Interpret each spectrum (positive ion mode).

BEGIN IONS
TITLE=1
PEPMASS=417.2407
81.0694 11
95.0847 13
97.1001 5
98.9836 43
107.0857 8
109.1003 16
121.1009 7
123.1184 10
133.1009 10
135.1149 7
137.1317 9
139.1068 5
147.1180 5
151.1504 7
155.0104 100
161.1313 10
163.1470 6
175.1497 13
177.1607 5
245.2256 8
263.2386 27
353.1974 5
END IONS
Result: Best ion formula, uncertain: C21H38O6P+. Retention time: 7.5 min.
Peak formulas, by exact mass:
- m/z 81.0694 C6H9+
- m/z 95.0847 C7H11+
- m/z 98.9836 H4O4P+
- m/z 107.0857 C8H11+
- m/z 109.1003 C8H13+
- m/z 121.1009 C9H13+
- m/z 133.1009 C10H13+
- m/z 137.1317 C10H17+
- m/z 155.0104 C3H8O5P+
- m/z 163.1470 C12H19+
- m/z 245.2256 C18H29+
Structure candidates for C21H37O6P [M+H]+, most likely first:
- CPA(18:2(9Z,12Z)/0:0), CCCCCC=CCC=CCCCCCCCC(=O)OCC1COP(=O)(O)O1 0.43
- something else 0.57

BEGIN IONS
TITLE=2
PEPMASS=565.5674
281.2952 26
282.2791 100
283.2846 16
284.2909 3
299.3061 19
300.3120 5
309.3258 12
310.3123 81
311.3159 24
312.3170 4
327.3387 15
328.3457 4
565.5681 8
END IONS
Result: Best ion formula, uncertain: C36H73N2O2+. This spectrum alone may not be enough to confirm it. Retention time: 10.0 min.
Peak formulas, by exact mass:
- m/z 281.2952 C18H37N2+
- m/z 282.2791 C18H36NO+
- m/z 299.3061 C18H39N2O+
- m/z 309.3258 C20H41N2+
- m/z 565.5681 precursor
Structure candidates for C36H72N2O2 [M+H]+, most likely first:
- N-[2-(hexadecanoylamino)ethyl]octadecanamide, CCCCCCCCCCCCCCCCCC(=O)NCCNC(=O)CCCCCCCCCCCCCCC 0.11
- CCCCCCCCCCCCCCCC(=O)NCCN(CC)C(=O)CCCCCCCCCCCCCCC (in silico) 0.05
- something else 0.84

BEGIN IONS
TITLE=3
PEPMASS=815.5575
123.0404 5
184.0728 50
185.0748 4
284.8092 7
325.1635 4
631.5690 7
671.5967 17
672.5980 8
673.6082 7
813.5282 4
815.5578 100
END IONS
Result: Best ion formula, uncertain: C43H80N2O10P+. A better scan would help confirm this. Retention time: 10.3 min.
Peak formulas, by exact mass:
- m/z 123.0404 C2H7N2O4+
- m/z 184.0728 C5H15NO4P+
- m/z 325.1635 C17H25O6+
- m/z 815.5578 precursor
Structure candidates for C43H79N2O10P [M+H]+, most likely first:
- SM(d18:2(4E,14Z)/TXB2), CCCC=CCCCCCCCCC=CC(O)C(COP(=O)([O-])OCC[N+](C)(C)C)NC(=O)CCCC=CCC1C(O)CC(O)OC1C=CC(O)CCCCC 0.08
- CCCC=CCCCCCCCCC=CC(O)C(COP(=O)([O-])OCC[N+](C)(C)C)NC(=O)CCCCC(=O)CC1C(O)CC(O)C1C=CC(O)CCCCC 0.04
- something else 0.88

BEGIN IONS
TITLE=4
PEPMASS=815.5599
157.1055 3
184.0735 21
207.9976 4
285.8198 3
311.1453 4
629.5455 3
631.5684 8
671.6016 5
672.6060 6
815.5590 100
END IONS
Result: Best ion formula, uncertain: C43H80N2O10P+. A better scan would help confirm this. Retention time: 10.4 min.
Peak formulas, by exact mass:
- m/z 184.0735 C5H15NO4P+
- m/z 629.5455 C36H73N2O6+
- m/z 815.5590 precursor
Structure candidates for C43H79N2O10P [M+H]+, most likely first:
- SM(d18:2(4E,14Z)/TXB2), CCCC=CCCCCCCCCC=CC(O)C(COP(=O)([O-])OCC[N+](C)(C)C)NC(=O)CCCC=CCC1C(O)CC(O)OC1C=CC(O)CCCCC 0.08
- CCCC=CCCCCCCCCC=CC(O)C(COP(=O)([O-])OCC[N+](C)(C)C)NC(=O)CCCCC(=O)CC1C(O)CC(O)C1C=CC(O)CCCCC 0.04
- something else 0.88

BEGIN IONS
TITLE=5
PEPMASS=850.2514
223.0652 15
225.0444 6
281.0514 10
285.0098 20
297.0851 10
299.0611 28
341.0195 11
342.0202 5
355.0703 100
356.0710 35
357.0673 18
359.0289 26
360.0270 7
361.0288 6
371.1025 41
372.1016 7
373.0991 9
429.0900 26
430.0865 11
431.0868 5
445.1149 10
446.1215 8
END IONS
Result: Reads as siloxane background ion. Retention time: 11.0 min.

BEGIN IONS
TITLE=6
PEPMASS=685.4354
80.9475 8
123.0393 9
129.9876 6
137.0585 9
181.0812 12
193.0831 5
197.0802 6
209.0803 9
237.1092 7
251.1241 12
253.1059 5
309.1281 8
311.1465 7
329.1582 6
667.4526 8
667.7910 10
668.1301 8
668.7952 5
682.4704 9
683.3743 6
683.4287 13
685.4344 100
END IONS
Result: Best ion formula, uncertain: C42H63NaO4P+. This ion alone may not settle the call. Retention time: 11.8 min.

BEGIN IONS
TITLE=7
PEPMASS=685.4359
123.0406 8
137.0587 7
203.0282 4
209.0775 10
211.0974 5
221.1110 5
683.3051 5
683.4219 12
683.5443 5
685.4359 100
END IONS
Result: Composition C42H63NaO4P+; not identified further. This ion alone may not settle the call. Retention time: 11.8 min.

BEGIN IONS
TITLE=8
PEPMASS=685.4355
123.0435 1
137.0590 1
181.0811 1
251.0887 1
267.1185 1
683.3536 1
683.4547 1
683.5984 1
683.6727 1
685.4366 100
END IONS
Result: Best ion formula, uncertain: C42H63NaO4P+. This ion alone may not settle the call. Retention time: 11.8 min.

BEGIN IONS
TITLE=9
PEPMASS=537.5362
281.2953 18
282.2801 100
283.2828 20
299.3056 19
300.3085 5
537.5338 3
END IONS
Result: Tentatively N-[2-(hexadecanoylamino)ethyl]hexadecanamide, CCCCCCCCCCCCCCCC(=O)NCCNC(=O)CCCCCCCCCCCCCCC or a related isomer (C34H68N2O2, [M+H]+). Retention time: 11.9 min.
Peak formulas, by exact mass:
- m/z 281.2953 C18H37N2+
- m/z 282.2801 C18H36NO+
- m/z 299.3056 C18H39N2O+
- m/z 537.5338 precursor
Structure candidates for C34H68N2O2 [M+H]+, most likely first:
- N-[2-(hexadecanoylamino)ethyl]hexadecanamide, CCCCCCCCCCCCCCCC(=O)NCCNC(=O)CCCCCCCCCCCCCCC 0.68
- something else 0.32

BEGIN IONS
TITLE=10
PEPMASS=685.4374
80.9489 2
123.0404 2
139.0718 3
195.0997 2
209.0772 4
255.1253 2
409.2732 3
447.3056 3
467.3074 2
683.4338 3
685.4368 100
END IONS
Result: Best ion formula, uncertain: C42H63NaO4P+. This ion alone may not settle the call. Retention time: 12.1 min.

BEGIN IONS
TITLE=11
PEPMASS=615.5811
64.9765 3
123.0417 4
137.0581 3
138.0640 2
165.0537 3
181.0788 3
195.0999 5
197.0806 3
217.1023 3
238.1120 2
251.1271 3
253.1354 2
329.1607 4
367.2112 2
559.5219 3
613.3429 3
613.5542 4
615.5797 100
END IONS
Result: Composition C38H76N2NaO2+; not identified further. This ion alone may not settle the call. Retention time: 12.2 min.

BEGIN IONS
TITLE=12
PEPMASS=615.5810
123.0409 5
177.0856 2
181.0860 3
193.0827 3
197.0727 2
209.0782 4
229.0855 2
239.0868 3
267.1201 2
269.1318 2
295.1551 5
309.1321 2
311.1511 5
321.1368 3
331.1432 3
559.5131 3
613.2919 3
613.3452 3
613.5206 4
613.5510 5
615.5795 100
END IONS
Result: Composition C38H76N2NaO2+; not identified further. This ion alone may not settle the call. Retention time: 12.2 min.

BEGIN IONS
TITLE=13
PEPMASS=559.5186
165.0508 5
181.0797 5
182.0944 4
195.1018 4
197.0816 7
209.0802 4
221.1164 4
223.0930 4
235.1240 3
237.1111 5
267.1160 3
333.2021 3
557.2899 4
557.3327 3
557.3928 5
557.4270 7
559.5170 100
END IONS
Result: Best ion formula, uncertain: C36H67N2O2+. A better scan would help confirm this. Retention time: 12.3 min.

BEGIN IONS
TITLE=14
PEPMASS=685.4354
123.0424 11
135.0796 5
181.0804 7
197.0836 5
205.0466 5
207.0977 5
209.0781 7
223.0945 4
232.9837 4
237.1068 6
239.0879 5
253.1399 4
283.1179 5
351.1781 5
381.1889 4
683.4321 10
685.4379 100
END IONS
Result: Reads as siloxane background ion. A better scan would help confirm this. Retention time: 12.4 min.

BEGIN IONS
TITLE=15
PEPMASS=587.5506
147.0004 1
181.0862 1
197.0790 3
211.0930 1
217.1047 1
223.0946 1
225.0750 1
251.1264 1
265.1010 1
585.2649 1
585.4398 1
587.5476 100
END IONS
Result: Composition C36H72N2NaO2+; not identified further. This ion alone may not settle the call. Retention time: 13.0 min.

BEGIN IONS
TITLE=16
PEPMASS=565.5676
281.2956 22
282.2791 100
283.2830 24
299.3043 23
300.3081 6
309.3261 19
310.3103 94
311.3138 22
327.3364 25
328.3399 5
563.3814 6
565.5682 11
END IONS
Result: Tentatively N-[2-(hexadecanoylamino)ethyl]octadecanamide, CCCCCCCCCCCCCCCCCC(=O)NCCNC(=O)CCCCCCCCCCCCCCC or a related isomer (C36H72N2O2, [M+H]+). Retention time: 13.0 min.
Peak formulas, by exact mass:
- m/z 281.2956 C18H37N2+
- m/z 282.2791 C18H36NO+
- m/z 299.3043 C18H39N2O+
- m/z 309.3261 C20H41N2+
- m/z 310.3103 C20H40NO+
- m/z 327.3364 C20H43N2O+
- m/z 565.5682 precursor
Structure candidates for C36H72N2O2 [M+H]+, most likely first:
- N-[2-(hexadecanoylamino)ethyl]octadecanamide, CCCCCCCCCCCCCCCCCC(=O)NCCNC(=O)CCCCCCCCCCCCCCC 0.43
- something else 0.57

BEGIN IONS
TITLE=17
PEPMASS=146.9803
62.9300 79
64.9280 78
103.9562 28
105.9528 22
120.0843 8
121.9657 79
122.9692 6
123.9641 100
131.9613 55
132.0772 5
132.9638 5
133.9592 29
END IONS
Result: Reads as inorganic or metal-containing ion. Retention time: 13.1 min.

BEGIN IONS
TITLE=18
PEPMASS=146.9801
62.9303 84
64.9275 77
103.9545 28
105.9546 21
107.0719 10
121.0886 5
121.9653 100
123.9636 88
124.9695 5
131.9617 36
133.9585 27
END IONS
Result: Reads as inorganic or metal-containing ion. Retention time: 13.1 min.

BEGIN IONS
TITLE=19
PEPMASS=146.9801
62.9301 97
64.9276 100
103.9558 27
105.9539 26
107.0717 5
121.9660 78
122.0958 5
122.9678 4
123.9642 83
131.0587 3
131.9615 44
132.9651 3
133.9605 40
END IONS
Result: Reads as inorganic or metal-containing ion. Retention time: 13.2 min.

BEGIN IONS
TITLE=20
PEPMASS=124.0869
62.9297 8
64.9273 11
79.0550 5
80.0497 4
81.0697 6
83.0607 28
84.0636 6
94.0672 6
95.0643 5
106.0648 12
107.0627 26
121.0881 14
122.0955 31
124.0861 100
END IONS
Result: Composition C6H10N3+; not identified further. Retention time: 13.2 min.

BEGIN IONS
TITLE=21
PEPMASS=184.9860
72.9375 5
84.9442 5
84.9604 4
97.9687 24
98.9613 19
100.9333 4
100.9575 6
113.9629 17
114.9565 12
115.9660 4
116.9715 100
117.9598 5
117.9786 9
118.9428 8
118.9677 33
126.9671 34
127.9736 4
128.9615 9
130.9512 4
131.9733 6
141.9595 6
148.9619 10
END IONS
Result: Reads as inorganic or metal-containing ion. Retention time: 13.3 min.

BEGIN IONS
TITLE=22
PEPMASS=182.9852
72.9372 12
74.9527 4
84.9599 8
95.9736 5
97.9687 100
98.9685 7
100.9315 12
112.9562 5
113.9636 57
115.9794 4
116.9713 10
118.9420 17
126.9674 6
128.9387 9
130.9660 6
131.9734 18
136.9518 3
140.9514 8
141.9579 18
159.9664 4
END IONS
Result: Reads as inorganic or metal-containing ion. Retention time: 13.4 min.

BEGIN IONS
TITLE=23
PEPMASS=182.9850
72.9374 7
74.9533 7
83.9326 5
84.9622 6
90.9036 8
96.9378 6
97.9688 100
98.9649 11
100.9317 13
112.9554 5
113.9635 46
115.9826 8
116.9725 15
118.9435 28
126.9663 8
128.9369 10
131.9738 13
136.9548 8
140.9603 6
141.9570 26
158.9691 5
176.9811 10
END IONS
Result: Reads as inorganic or metal-containing ion. Retention time: 13.6 min.

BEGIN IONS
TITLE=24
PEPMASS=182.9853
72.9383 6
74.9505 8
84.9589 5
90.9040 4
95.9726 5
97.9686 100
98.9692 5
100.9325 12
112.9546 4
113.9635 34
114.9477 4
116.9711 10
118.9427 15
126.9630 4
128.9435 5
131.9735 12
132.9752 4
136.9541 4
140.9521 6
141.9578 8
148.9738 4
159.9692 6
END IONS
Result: Reads as inorganic or metal-containing ion. Retention time: 13.6 min.

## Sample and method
Source given for the study: food metagenome
Instrument: maXis
Study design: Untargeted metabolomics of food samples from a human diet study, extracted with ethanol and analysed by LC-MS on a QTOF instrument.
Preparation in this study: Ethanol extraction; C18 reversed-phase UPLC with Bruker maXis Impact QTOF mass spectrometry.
Material: food
Extract: ethanol
Method: C18 RP-UPLC, Bruker maXis Impact QTOF
Dataset: ONR - Human Diet - QTOF
Keywords: food
